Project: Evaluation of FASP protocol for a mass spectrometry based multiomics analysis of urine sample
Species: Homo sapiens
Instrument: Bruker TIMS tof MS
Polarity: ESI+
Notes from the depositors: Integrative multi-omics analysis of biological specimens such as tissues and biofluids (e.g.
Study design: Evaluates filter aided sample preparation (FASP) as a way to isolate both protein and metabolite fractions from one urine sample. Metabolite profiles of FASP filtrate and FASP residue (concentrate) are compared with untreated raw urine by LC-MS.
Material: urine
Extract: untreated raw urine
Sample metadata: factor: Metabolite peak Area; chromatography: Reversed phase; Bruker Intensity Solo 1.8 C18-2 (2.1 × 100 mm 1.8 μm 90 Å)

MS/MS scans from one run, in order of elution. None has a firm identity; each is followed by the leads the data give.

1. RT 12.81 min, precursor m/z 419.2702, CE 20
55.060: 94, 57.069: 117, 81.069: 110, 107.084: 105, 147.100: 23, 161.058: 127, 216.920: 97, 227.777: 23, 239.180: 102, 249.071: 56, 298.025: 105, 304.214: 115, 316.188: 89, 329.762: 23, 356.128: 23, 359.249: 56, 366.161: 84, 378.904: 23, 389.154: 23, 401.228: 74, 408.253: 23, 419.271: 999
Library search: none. Formula: undetermined. Neutral losses: C2H4O2 to 359.249. Small ions: 57.069 C4H9+.

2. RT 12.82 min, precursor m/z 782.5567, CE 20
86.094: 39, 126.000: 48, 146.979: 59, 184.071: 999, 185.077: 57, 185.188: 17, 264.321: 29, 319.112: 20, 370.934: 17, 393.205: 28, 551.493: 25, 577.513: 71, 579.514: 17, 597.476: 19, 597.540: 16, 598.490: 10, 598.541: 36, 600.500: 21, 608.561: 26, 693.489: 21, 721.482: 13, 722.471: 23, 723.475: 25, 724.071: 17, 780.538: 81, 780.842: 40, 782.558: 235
Ion formula probably C44H81NO8P+. Class: Glycerophospholipids.
Peaks:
  184.071 C5H15NO4P+
  782.558 precursor

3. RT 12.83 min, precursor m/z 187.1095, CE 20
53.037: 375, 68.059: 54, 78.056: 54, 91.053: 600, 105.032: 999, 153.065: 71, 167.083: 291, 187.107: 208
C13H15O+; most likely C13H14O as [M+H]+. No structure assigned. A better scan would help confirm this.
Ranked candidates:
  3-Hexenyl benzoate, CCC=CCCOC(=O)c1ccccc1 as [M+H-H2O]+, p=5%
  tetracyclo[6.2.1.13,6.02,7]dodeca-4,9-diene-4-carbaldehyde, O=CC1=CC2CC1C1C3C=CC(C3)C21 as [M+H]+, p=5%
  di(cyclohexa-2,4-dien-1-yl)methanone, O=C(C1C=CC=CC1)C1C=CC=CC1 as [M+H]+, p=3%
  other, p=87%
Peaks:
  53.037 C4H5+
  91.053 C7H7+ (C6H8O lost)
  105.032 C7H5O+ (C6H10 lost)

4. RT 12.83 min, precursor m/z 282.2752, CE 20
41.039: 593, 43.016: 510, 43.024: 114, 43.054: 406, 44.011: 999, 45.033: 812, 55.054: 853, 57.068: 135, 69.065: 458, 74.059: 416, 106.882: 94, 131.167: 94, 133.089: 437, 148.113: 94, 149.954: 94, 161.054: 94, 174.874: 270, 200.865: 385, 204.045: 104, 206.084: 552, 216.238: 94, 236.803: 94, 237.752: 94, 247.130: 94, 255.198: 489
Ion formula probably C18H36NO+.

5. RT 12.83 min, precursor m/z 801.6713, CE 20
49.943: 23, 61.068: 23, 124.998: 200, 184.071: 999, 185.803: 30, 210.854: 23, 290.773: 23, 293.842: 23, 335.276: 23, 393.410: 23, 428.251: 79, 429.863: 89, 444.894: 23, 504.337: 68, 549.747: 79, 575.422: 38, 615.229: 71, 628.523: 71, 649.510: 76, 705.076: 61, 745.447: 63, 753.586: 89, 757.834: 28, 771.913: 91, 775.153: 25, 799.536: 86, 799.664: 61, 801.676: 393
Tentatively the lipid SM 41:1;O2 (C46H93N2O6P, [M+H]+).
Peaks:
  184.071 C5H15NO4P+
  504.337 C26H51NO6P+
  801.676 precursor

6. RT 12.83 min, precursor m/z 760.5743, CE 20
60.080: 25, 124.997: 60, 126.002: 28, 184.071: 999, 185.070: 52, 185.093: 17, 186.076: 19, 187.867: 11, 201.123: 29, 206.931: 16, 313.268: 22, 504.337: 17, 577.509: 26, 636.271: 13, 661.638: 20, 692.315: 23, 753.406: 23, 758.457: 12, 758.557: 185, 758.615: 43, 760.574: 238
C42H83NO8P+; most likely C42H82NO8P as [M+H]+. No structure assigned. A better scan would help confirm this.
Peaks:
  184.071 C5H15NO4P+
  760.574 precursor

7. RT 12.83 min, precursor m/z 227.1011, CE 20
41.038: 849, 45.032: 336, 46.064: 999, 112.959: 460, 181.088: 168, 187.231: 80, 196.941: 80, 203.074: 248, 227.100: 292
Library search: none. Formula: undetermined. Small ions: 46.064 C2H8N+, 45.032 C2H5O+, 41.038 C3H5+.

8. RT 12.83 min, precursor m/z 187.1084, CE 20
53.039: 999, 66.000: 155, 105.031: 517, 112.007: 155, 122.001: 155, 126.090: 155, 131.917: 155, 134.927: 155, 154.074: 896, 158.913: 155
Ion formula C13H15O+; adduct and structure open. A better scan would help confirm this. Some main peaks are unassigned, so the spectrum may be mixed.

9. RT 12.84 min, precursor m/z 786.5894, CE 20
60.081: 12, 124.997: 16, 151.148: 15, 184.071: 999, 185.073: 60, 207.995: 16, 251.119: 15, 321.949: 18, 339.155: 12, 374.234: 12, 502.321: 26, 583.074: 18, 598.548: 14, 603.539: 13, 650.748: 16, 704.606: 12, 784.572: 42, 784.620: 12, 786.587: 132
Ion formula C44H85NO8P+; adduct and structure open. Class: Glycerophospholipids. A better scan would help confirm this.
Peaks:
  184.071 C5H15NO4P+
  786.587 precursor

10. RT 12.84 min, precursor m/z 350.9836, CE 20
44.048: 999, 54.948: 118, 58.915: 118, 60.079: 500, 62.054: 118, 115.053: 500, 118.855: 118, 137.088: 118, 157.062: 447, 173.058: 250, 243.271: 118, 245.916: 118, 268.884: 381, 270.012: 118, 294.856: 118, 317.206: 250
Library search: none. Formula: undetermined. Small ions: 60.079 C3H10N+, 44.048 C2H6N+.

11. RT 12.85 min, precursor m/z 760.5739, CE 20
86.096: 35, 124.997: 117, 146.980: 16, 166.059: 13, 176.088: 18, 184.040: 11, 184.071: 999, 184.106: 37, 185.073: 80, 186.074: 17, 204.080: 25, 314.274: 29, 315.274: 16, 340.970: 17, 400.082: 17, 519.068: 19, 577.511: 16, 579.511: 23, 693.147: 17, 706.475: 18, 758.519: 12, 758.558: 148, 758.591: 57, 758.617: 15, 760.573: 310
C42H83NO8P+; most likely C42H82NO8P as [M+H]+. No structure assigned. A better scan would help confirm this.
Peaks:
  184.071 C5H15NO4P+
  760.573 precursor

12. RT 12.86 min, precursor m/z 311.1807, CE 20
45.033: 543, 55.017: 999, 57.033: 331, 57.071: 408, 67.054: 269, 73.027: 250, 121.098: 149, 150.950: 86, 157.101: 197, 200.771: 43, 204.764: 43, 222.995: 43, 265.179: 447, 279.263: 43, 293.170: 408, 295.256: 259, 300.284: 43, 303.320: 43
Ion formula probably C17H27O5+. A better scan would help confirm this.
Peaks:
  45.033 C2H5O+
  55.017 C3H3O+
  57.033 C3H5O+
  57.071 C4H9+
  67.054 C5H7+
  73.027 C3H5O2+
  157.101 C12H13+
  265.179 C16H25O3+ (CH2O2 lost)
  293.170 C17H25O4+ (H2O lost)

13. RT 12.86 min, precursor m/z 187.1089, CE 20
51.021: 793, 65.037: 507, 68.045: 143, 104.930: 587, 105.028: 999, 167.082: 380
Ion formula C13H15O+; adduct and structure open. A better scan would help confirm this. Some main peaks are unassigned, so the spectrum may be mixed.

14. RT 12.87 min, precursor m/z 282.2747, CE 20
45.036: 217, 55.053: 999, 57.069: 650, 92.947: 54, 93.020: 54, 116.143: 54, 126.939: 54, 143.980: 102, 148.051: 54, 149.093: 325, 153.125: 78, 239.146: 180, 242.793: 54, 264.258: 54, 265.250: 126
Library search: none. Formula: undetermined. Neutral losses: NH3 to 265.250. Small ions: 116.143 C7H18N+, 57.069 C4H9+, 55.053 C4H7+.

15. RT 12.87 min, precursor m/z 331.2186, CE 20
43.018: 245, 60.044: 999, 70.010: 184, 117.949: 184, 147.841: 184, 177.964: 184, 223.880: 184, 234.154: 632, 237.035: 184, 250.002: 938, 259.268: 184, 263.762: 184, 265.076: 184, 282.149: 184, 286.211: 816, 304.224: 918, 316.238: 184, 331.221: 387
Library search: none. Formula: undetermined. Small ions: 60.044 C2H6NO+, 43.018 C2H3O+.

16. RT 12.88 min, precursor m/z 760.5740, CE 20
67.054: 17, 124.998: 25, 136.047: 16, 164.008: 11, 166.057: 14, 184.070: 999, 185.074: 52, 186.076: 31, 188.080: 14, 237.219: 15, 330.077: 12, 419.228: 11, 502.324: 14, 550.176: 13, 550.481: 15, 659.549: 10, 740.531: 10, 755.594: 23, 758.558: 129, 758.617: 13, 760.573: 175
C42H83NO8P+; most likely C42H82NO8P as [M+H]+. No structure assigned. Class: Glycerophospholipids. A better scan would help confirm this.
Peaks:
  184.070 C5H15NO4P+
  760.573 precursor

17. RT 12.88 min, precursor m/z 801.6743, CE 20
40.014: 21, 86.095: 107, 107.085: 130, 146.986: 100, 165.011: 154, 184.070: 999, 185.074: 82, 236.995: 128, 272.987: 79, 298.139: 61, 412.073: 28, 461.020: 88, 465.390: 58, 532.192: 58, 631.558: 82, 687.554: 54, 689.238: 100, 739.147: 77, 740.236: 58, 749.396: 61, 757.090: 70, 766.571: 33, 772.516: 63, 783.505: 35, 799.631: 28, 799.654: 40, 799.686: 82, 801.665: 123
Ion formula probably C46H94N2O6P+.

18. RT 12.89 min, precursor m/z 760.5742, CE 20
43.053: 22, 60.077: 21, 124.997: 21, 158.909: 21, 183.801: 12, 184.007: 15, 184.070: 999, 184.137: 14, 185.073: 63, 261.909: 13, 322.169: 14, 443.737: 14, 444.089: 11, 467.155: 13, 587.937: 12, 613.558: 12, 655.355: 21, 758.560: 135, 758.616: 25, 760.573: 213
C42H83NO8P+; most likely C42H82NO8P as [M+H]+. No structure assigned. A better scan would help confirm this.
Peaks:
  184.070 C5H15NO4P+
  760.573 precursor

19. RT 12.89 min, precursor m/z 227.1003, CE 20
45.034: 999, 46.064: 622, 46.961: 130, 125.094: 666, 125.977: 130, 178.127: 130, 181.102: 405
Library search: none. Candidate ion formulas, none certain: C10H15N2O4+ (score 0.27, explains 60%). Small ions: 46.064 C2H8N+, 45.034 C2H5O+.
